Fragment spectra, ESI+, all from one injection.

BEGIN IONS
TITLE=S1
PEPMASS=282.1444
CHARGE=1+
61.0400 51
84.0807 18 C5H10N+ (loss of C8H10N2O4)
91.0544 4 C7H7+ (loss of C6H13N3O4)
107.0493 5 C7H7O+ (loss of C6H13N3O3)
130.0498 12 C5H8NO3+ (loss of C8H12N2O)
130.0652 55 C9H8N+ (loss of C4H12N2O4)
130.0860 4 C6H12NO2+ (loss of C7H8N2O2)
134.0963 62 C9H12N+ (loss of C4H8N2O4)
136.0619 39
150.0780 14 C8H10N2O+•
162.0408 21
173.0634 12
177.1027 10 C10H13N2O+ (loss of C3H7NO3)
178.0863 100 C10H12NO2+ (loss of C3H8N2O2)
219.0503 11
237.0613 5
237.1233 4 C12H17N2O3+ (loss of CH3NO)
241.0390 10
247.1072 24 C13H15N2O3+ (loss of H2O + NH3)
259.0490 13
265.1179 25 C13H17N2O4+ (loss of NH3)
END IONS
Likely formula C13H16N2O4 ([M+NH4]+, ion C13H20N3O4+). RT 104 s.

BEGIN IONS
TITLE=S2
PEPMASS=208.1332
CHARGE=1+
61.0400 5
70.0654 90 C4H8N+ (loss of C8H10O2)
81.0335 15 C5H5O+ (loss of C7H13NO)
86.0600 38 C4H8NO+ (loss of C8H10O)
87.0440 11 C4H7O2+ (loss of C8H11N)
93.0698 5 C7H9+ (loss of C5H9NO2)
98.0599 53 C5H8NO+ (loss of C7H10O)
106.9665 6
114.0549 30 C5H8NO2+ (loss of C7H10)
124.0393 25 C6H6NO2+ (loss of C6H12)
124.9767 7
125.0234 9
127.0864 19
131.9614 6
132.9695 5
136.0757 8 C8H10NO+ (loss of C4H8O)
148.9886 13
149.0595 9 C9H9O2+ (loss of C3H9N)
149.9723 18
150.0911 7 C9H12NO+ (loss of C3H6O)
150.9356 30
151.1116 6 C10H15O+ (loss of C2H3NO)
158.9881 11
164.0820 7
165.0662 6
165.1023 5
166.0864 19 C9H12NO2+ (loss of C3H6)
166.9979 10
168.9462 100
168.9722 6
183.0475 5
186.9827 9
191.9934 11
192.1017 8 C11H14NO2+ (loss of CH4)
END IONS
Tentative composition C12H18NO2+. RT 107 s.

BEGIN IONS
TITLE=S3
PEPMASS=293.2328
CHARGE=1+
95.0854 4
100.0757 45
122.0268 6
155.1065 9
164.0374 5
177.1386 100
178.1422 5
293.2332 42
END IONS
Formula candidates: C16H29N4O+ 0.76. The first would be C16H28N4O as [M+H]+. If C16H29N4O+: assigned ions: 177.1386 C11H17N2+, 100.0757 C5H10NO+, 95.0854 C7H11+. RT 107 s.

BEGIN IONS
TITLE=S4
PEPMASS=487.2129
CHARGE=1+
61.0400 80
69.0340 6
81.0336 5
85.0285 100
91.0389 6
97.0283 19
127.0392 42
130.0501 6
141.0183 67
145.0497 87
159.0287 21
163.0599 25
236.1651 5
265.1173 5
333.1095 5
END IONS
Fragments with one fitting formula: 145.0497 C6H9O4+, 141.0183 C6H5O4+, 130.0501 C5H8NO3+, 127.0392 C6H7O3+, 97.0283 C5H5O2+, 91.0389 C3H7O3+, 85.0285 C4H5O2+, 81.0336 C5H5O+, 69.0340 C4H5O+. RT 108 s.

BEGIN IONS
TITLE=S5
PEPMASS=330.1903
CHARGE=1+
60.0813 6 C3H10N+
72.0810 7 C4H10N+
85.0285 24 C4H5O2+
86.0965 10 C5H12N+
89.1074 10
123.0804 9 C8H11O+
141.0908 9 C8H13O2+ (loss of C8H15NO4)
151.0756 10 C9H11O2+ (loss of C7H17NO4)
155.0701 100 C8H11O3+ (loss of C8H17NO3)
169.0856 6 C9H13O3+ (loss of C7H15NO3)
187.0969 11 C9H15O4+ (loss of C7H13NO2)
225.1121 8 C12H17O4+ (loss of C4H11NO2)
284.0579 7
288.0757 13
330.1905 47 C16H28NO6+ precursor
END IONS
Likely formula C16H27NO6 ([M+H]+, ion C16H28NO6+). RT 109 s.

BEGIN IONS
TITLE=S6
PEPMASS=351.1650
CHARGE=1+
57.0339 8 C3H5O+
59.0495 100 C3H7O+
61.0400 24
85.0287 9 C4H5O2+
87.0439 5 C4H7O2+
95.0855 12 C7H11+
114.0661 7
117.0909 31 C6H13O2+
135.0676 4
141.0906 4 C8H13O2+
159.0288 39 C6H7O5+ (loss of C9H20O4)
159.1014 12 C8H15O3+ (loss of C7H12O6)
175.1328 4 C9H19O3+ (loss of C6H8O6)
177.0395 6 C6H9O6+ (loss of C9H18O3)
193.1433 22 C9H21O4+ (loss of C6H6O5)
206.0486 9
206.1175 11
250.0383 12
268.0489 17
292.0588 10
310.0691 6
END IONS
Tentative composition C15H27O9+. RT 110 s.

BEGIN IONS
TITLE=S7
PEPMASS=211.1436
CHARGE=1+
70.0654 100 C4H8N+ (loss of C7H11NO2)
86.0601 48 C4H8NO+ (loss of C7H11NO)
87.0440 5 C4H7O2+ (loss of C7H12N2)
98.0600 25 C5H8NO+ (loss of C6H11NO)
99.0916 9 C5H11N2+ (loss of C6H8O2)
114.0549 24 C5H8NO2+ (loss of C6H11N)
124.0393 7 C6H6NO2+ (loss of C5H13N)
127.0866 24 C6H11N2O+ (loss of C5H8O)
147.0913 4 C9H11N2+ (loss of C2H8O2)
150.0912 6 C9H12NO+ (loss of C2H7NO)
150.9355 16
155.0815 5 C7H11N2O2+ (loss of C4H8)
164.0819 4
165.1022 13 C9H13N2O+ (loss of C2H6O)
166.0862 7 C9H12NO2+ (loss of C2H7N)
168.9462 51
183.0466 4
193.0982 8
211.1410 21
END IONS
Likely formula C11H18N2O2 ([M+H]+, ion C11H19N2O2+). RT 110 s.
Structure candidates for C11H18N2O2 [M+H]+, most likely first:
- Cyclo(proline-leucine), CC(C)CC1NC(=O)C2CCCN2C1=O: 46%
- something else: 54%

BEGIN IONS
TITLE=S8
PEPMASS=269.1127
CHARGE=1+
61.0400 100
62.0605 21 C2H8NO+
84.0808 28 C5H10N+ (loss of C7H7NO5)
85.0283 10 C4H5O2+ (loss of C8H12N2O3)
91.0543 10 C7H7+ (loss of C5H10N2O5)
93.0694 7 C7H9+ (loss of C5H8N2O5)
95.0494 6 C6H7O+ (loss of C6H10N2O4)
95.0854 17 C7H11+ (loss of C5H6N2O5)
98.0600 6 C5H8NO+ (loss of C7H9NO4)
113.0597 19 C6H9O2+ (loss of C6H8N2O3)
121.0643 6 C8H9O+ (loss of C4H8N2O4)
123.0802 8 C8H11O+ (loss of C4H6N2O4)
125.0595 5 C7H9O2+ (loss of C5H8N2O3)
130.0497 7 C5H8NO3+ (loss of C7H9NO2)
130.0861 6 C6H12NO2+ (loss of C6H5NO3)
134.0965 62 C9H12N+ (loss of C3H5NO5)
136.0615 9
143.0526 22
160.0756 6 C10H10NO+ (loss of C2H7NO4)
161.0630 9
161.1074 40 C10H13N2+ (loss of C2H4O5)
165.1027 7 C9H13N2O+ (loss of C3H4O4)
166.9954 21
178.0863 85 C10H12NO2+ (loss of C2H5NO3)
187.1113 17
197.1285 7 C10H17N2O2+ (loss of C2O3)
205.0972 96 C11H13N2O2+ (loss of CH2O2 + H2O)
205.1189 7
207.0505 33
209.1148 8
210.0758 18 C10H12NO4+ (loss of C2H5NO)
222.1167 5
223.1095 16
223.1449 6
233.0025 5
251.1025 9 C12H15N2O4+ (loss of H2O)
END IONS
Tentative composition C12H17N2O5+. This spectrum alone may not be enough to confirm it. RT 113 s.

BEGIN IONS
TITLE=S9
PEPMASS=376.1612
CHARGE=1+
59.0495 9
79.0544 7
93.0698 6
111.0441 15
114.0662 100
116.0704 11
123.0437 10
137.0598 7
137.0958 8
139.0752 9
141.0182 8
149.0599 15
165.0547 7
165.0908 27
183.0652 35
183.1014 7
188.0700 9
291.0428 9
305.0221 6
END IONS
Likely formula C16H22O9 ([M+NH4]+, ion C16H26NO9+). RT 113 s.

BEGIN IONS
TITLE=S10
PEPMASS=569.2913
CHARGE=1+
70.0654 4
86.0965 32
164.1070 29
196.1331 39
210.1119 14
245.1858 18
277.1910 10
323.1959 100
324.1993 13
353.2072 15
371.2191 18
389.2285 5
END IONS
Precursor loses C12H20O10 to 245.1858. Fragments with one fitting formula: 164.1070 C10H14NO+, 86.0965 C5H12N+. RT 115 s.

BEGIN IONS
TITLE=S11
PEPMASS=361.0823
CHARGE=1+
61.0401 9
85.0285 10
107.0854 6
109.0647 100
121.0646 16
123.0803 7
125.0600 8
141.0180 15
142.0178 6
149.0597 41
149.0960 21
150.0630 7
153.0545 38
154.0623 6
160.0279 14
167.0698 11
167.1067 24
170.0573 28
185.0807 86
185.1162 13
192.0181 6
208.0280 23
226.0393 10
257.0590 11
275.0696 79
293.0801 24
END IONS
Fragments with one fitting formula: 153.0545 C8H9O3+, 149.0960 C10H13O+, 125.0600 C7H9O2+, 123.0803 C8H11O+, 121.0646 C8H9O+, 109.0647 C7H9O+, 107.0854 C8H11+, 85.0285 C4H5O2+. RT 117 s.

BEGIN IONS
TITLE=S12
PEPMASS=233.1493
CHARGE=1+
61.0400 84
67.0545 8 C5H7+ (loss of C5H14N2O4)
69.0702 5 C5H9+ (loss of C5H12N2O4)
71.0494 6 C4H7O+ (loss of C6H14N2O3)
81.0698 6 C6H9+ (loss of C4H12N2O4)
83.0492 4 C5H7O+ (loss of C5H14N2O3)
83.0855 15 C6H11+ (loss of C4H10N2O4)
85.0286 8 C4H5O2+ (loss of C6H16N2O2)
93.0698 10 C7H9+ (loss of C3H12N2O4)
95.0854 51 C7H11+ (loss of C3H10N2O4)
97.0646 5 C6H9O+ (loss of C4H12N2O3)
105.0697 5 C8H9+ (loss of C2H12N2O4)
109.0647 9 C7H9O+ (loss of C3H12N2O3)
109.1011 90 C8H13+ (loss of C2H8N2O4)
111.0803 24 C7H11O+ (loss of C3H10N2O3)
113.0593 5 C6H9O2+ (loss of C4H12N2O2)
113.0959 10 C7H13O+ (loss of C3H8N2O3)
127.0752 6 C7H11O2+ (loss of C3H10N2O2)
127.1117 10 C8H15O+ (loss of C2H6N2O3)
137.0960 38 C9H13O+ (loss of CH8N2O3)
148.0790 4
155.1066 100 C9H15O2+ (loss of CH6N2O2)
173.1172 54 C9H17O3+ (loss of CH4N2O)
175.0968 6 C8H15O4+ (loss of C2H6N2)
187.1226 5
END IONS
Likely formula C10H20N2O4 ([M+H]+, ion C10H21N2O4+). RT 118 s.

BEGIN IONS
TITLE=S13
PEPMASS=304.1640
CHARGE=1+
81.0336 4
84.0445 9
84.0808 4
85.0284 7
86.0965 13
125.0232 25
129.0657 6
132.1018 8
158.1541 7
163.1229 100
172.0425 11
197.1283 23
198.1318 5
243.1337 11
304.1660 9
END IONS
Fragments with one fitting formula: 163.1229 C10H15N2+, 158.1541 C9H20NO+, 132.1018 C6H14NO2+, 129.0657 C5H9N2O2+, 125.0232 C6H5O3+, 86.0965 C5H12N+, 85.0284 C4H5O2+, 84.0445 C4H6NO+. RT 118 s.

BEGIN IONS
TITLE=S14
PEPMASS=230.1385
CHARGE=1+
61.0400 17
70.0654 100 C4H8N+ (loss of C7H12O4)
71.0685 4
81.0699 4 C6H9+ (loss of C5H11NO4)
90.0549 16 C3H8NO2+ (loss of C8H12O2)
95.0854 46 C7H11+ (loss of C4H9NO4)
99.0803 8 C6H11O+ (loss of C5H9NO3)
118.0862 5 C5H12NO2+ (loss of C6H8O2)
125.0707 4
125.1074 9
126.0914 21 C7H12NO+ (loss of C4H8O3)
127.0866 14
132.0660 7 C5H10NO3+ (loss of C6H10O)
133.1012 4 C10H13+ (loss of CH7NO4)
141.0546 9 C7H9O3+ (loss of C4H11NO)
147.1166 8
155.0704 10 C8H11O3+ (loss of C3H9NO)
158.9881 18
159.1017 9 C8H15O3+ (loss of C3H5NO)
159.9878 10
160.9845 9
169.0860 27 C9H13O3+ (loss of C2H7NO)
171.0652 12 C8H11O4+ (loss of C3H9N)
181.0970 96
182.1007 17
183.1501 7
185.1284 25
201.0096 11
202.0096 5
211.1443 15
212.0371 24
212.1287 18 C11H18NO3+ (loss of H2O)
213.0749 6
END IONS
Likely formula C11H19NO4 ([M+H]+, ion C11H20NO4+). RT 119 s.

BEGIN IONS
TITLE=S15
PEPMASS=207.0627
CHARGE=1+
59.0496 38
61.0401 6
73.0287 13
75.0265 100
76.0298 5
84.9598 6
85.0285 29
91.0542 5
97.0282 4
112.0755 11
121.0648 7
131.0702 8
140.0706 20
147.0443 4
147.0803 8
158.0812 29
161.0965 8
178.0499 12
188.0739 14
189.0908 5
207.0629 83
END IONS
Composition C9H12NaO4+; not identified further. Another ion of the same compound would help confirm this. RT 120 s.

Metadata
Species: Homo sapiens
Instrument: Q Exactive
Sample: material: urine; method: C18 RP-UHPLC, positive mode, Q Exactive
Data set: IIN - Seed Urine Data
